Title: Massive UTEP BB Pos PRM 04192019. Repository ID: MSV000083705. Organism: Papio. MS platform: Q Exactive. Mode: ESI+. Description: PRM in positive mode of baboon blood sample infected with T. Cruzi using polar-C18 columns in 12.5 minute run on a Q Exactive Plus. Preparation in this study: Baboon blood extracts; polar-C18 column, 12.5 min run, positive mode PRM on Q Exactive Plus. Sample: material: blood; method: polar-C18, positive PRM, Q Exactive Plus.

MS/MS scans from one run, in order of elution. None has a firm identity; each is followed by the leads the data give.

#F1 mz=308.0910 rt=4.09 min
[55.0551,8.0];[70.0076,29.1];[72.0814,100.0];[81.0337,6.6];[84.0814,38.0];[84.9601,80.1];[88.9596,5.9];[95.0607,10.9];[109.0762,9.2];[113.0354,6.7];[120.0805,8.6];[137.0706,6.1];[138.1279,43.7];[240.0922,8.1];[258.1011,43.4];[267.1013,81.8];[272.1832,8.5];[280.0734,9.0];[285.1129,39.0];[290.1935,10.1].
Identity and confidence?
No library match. No formula scored well. By mass alone: 138.1279 C9H16N+, 109.0762 C6H9N2+, 95.0607 C5H7N2+, 84.0814 C5H10N+, 72.0814 C4H10N+, 55.0551 C4H7+. Commonly read as 84.0814 (lysine or pipecolate immonium), though other structures fit.

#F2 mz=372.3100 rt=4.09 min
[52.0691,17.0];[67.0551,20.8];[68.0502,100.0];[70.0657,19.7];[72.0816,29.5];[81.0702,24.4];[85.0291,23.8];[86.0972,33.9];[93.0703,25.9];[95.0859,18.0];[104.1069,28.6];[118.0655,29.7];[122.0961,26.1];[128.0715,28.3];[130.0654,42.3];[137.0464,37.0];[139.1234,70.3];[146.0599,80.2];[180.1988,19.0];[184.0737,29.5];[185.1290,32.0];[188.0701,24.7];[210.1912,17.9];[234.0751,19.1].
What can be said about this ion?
Best ion formula, uncertain: C21H42NO4+. A better scan would help confirm this. Confidence 0.88.
Annotated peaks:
67.0551: C5H7+
68.0502: C4H6N+
70.0657: C4H8N+
72.0816: C4H10N+
81.0702: C6H9+
85.0291: C4H5O2+
86.0972: C5H12N+
93.0703: C7H9+
95.0859: C7H11+
104.1069: C5H14NO+
118.0655: C8H8N+
122.0961: C8H12N+
128.0715: C6H10NO2+
130.0654: C9H8N+

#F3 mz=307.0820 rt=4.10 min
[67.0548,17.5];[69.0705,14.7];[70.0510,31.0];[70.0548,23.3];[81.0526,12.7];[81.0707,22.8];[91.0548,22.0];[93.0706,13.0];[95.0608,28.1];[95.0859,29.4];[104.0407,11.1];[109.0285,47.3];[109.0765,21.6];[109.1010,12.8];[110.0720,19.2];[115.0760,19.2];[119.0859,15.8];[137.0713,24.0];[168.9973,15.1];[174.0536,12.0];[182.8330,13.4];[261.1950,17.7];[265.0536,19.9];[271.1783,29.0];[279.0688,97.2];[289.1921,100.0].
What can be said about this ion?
Best ion formula, uncertain: C15H15O7+. A better scan would help confirm this.

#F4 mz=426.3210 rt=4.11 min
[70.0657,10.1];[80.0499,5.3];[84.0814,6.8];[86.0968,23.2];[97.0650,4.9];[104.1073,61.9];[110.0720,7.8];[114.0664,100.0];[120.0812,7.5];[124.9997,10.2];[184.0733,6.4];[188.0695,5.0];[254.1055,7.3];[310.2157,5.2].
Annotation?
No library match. Ranked ion formulas (unconfirmed): C24H44NO5+, score 0.70. Assuming C24H44NO5+: fragment formulas: 310.2157 C21H28NO+, 188.0695 C11H10NO2+, 97.0650 C6H9O+.

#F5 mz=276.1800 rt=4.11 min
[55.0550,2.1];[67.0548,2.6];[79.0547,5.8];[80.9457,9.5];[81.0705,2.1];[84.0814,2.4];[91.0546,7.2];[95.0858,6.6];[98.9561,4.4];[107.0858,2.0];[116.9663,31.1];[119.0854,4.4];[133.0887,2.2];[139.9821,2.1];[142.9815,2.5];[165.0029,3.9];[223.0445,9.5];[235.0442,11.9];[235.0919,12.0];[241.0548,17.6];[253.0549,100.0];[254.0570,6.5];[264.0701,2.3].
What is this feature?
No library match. No formula scored well. By mass alone: 95.0858 C7H11+, 91.0546 C7H7+, 79.0547 C6H7+.

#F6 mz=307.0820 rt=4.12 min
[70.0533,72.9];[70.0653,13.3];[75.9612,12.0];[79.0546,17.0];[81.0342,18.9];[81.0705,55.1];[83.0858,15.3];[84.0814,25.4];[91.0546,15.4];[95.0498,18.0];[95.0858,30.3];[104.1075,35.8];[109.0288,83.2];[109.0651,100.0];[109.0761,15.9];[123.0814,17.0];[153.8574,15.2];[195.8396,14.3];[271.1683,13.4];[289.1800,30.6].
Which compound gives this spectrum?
Best ion formula, uncertain: C16H11N4O3+. A better scan would help confirm this.

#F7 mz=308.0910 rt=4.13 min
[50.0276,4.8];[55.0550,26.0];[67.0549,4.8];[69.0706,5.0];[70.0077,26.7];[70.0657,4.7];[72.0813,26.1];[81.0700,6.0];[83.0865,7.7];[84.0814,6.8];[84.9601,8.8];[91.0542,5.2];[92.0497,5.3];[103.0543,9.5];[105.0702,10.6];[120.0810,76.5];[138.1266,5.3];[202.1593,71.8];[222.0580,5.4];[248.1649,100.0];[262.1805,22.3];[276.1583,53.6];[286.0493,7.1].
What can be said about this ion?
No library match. No formula scored well. By mass alone: 120.0810 C8H10N+, 105.0702 C8H9+, 103.0543 C8H7+, 92.0497 C6H6N+, 91.0542 C7H7+, 84.0814 C5H10N+, 83.0865 C6H11+, 81.0700 C6H9+, 72.0813 C4H10N+, 69.0706 C5H9+, 55.0550 C4H7+. Commonly read as 120.0810 (phenylalanine immonium), though other structures fit.

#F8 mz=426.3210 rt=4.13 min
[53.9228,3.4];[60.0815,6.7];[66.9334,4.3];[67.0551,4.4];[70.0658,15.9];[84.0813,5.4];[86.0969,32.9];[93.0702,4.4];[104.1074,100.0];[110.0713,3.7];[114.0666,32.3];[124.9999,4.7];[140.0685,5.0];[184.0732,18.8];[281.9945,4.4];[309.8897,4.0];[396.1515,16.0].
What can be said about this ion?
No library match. No formula scored well. By mass alone: 104.1074 C5H14NO+, 86.0969 C5H12N+, 84.0813 C5H10N+, 70.0658 C4H8N+, 60.0815 C3H10N+. Commonly read as 104.1074 (choline), 70.0658 (proline immonium), though other structures fit.

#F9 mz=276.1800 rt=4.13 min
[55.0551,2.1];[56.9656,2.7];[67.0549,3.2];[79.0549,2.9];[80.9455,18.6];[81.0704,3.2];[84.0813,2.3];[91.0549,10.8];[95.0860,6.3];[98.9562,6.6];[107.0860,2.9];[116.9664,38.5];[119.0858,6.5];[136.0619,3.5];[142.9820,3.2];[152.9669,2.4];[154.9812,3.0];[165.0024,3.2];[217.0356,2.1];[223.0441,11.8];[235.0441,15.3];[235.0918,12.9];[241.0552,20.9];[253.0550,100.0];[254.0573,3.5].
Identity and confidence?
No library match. No formula scored well. By mass alone: 119.0858 C9H11+, 95.0860 C7H11+, 91.0549 C7H7+.

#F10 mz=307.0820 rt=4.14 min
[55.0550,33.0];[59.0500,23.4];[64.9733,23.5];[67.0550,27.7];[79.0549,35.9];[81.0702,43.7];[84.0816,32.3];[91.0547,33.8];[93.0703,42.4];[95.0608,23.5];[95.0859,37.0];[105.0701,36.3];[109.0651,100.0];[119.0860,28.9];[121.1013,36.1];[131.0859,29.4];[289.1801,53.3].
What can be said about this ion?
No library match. No formula scored well. By mass alone: 131.0859 C10H11+, 121.1013 C9H13+, 119.0860 C9H11+, 105.0701 C8H9+, 95.0859 C7H11+, 95.0608 C5H7N2+, 93.0703 C7H9+, 91.0547 C7H7+, 84.0816 C5H10N+, 81.0702 C6H9+, 79.0549 C6H7+, 67.0550 C5H7+, 59.0500 C3H7O+, 55.0550 C4H7+. Commonly read as 91.0547 (benzyl or tropylium), 84.0816 (lysine or pipecolate immonium), though other structures fit.

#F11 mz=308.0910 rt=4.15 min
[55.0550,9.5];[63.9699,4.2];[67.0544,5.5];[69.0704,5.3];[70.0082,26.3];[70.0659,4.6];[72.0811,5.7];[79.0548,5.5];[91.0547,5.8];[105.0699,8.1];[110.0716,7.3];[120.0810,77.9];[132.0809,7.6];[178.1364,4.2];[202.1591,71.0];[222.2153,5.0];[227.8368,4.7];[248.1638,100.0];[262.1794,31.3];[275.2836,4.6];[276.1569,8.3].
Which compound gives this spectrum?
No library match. No formula scored well. By mass alone: 132.0809 C9H10N+, 120.0810 C8H10N+, 91.0547 C7H7+, 79.0548 C6H7+, 72.0811 C4H10N+, 69.0704 C5H9+, 67.0544 C5H7+, 55.0550 C4H7+. Commonly read as 120.0810 (phenylalanine immonium), though other structures fit.

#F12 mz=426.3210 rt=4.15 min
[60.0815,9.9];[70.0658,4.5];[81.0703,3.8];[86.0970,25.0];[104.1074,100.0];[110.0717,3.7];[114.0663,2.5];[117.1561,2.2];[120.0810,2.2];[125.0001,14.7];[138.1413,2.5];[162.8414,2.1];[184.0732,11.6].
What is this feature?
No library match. No formula scored well. By mass alone: 104.1074 C5H14NO+, 86.0970 C5H12N+, 60.0815 C3H10N+. Commonly read as 104.1074 (choline), though other structures fit.

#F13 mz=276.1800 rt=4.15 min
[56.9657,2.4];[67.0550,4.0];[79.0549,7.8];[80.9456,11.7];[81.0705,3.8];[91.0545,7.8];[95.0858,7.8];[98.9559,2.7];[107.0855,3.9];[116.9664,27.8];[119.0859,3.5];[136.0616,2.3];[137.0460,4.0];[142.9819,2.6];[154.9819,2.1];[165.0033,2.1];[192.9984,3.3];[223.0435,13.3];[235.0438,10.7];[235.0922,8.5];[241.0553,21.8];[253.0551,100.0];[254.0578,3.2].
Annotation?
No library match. No formula scored well. By mass alone: 95.0858 C7H11+, 91.0545 C7H7+, 79.0549 C6H7+.

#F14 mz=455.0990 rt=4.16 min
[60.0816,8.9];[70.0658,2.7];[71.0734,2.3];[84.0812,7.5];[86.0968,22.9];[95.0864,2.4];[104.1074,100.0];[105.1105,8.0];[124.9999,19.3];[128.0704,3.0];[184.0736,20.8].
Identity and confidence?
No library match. No formula scored well. By mass alone: 104.1074 C5H14NO+, 86.0968 C5H12N+, 84.0812 C5H10N+, 60.0816 C3H10N+. Commonly read as 104.1074 (choline), though other structures fit.

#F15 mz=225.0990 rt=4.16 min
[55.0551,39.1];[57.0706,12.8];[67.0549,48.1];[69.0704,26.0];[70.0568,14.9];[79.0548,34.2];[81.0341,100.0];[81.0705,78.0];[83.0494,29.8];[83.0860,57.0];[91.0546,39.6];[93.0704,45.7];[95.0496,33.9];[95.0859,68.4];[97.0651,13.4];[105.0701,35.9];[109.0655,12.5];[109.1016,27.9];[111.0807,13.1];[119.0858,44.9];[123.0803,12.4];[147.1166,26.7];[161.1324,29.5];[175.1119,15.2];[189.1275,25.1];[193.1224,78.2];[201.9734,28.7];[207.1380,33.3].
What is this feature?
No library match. No formula scored well. By mass alone: 119.0858 C9H11+, 109.1016 C8H13+, 105.0701 C8H9+, 95.0859 C7H11+, 93.0704 C7H9+, 91.0546 C7H7+, 83.0860 C6H11+, 81.0705 C6H9+, 79.0548 C6H7+, 69.0704 C5H9+, 67.0549 C5H7+, 57.0706 C4H9+, 55.0551 C4H7+. Commonly read as 91.0546 (benzyl or tropylium), though other structures fit.

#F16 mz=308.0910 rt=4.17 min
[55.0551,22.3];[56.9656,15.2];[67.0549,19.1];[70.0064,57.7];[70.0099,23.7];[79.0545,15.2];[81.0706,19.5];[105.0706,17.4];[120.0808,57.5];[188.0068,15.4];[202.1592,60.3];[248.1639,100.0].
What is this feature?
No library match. No formula scored well. By mass alone: 105.0706 C8H9+, 81.0706 C6H9+, 79.0545 C6H7+, 67.0549 C5H7+, 55.0551 C4H7+.

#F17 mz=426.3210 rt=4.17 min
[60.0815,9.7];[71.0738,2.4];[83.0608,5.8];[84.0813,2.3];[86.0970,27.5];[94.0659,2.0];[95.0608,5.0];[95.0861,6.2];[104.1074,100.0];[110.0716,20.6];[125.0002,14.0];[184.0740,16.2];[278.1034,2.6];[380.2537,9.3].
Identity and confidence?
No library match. No formula scored well. By mass alone: 104.1074 C5H14NO+, 95.0861 C7H11+, 86.0970 C5H12N+, 83.0608 C4H7N2+, 60.0815 C3H10N+. Commonly read as 104.1074 (choline), though other structures fit.

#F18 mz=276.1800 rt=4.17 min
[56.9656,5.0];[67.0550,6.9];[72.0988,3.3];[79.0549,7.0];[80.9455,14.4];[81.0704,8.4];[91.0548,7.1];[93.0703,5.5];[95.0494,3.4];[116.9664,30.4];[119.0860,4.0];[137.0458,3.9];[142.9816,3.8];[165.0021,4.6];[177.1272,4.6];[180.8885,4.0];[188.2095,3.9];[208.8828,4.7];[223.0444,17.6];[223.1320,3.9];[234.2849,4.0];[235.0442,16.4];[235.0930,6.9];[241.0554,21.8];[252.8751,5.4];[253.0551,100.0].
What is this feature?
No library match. No formula scored well. By mass alone: 93.0703 C7H9+, 91.0548 C7H7+, 81.0704 C6H9+, 79.0549 C6H7+, 67.0550 C5H7+.

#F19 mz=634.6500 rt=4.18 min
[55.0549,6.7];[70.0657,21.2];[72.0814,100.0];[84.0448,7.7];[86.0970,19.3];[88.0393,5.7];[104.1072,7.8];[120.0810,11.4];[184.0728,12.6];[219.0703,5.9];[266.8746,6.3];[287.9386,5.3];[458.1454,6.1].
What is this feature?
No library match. Ranked ion formulas (unconfirmed): C42H84NO2+, score 0.89. Assuming C42H84NO2+: assigned ions: 120.0810 C8H10N+, 104.1072 C5H14NO+, 88.0393 C3H6NO2+, 86.0970 C5H12N+, 84.0448 C4H6NO+, 72.0814 C4H10N+, 70.0657 C4H8N+, 55.0549 C4H7+.
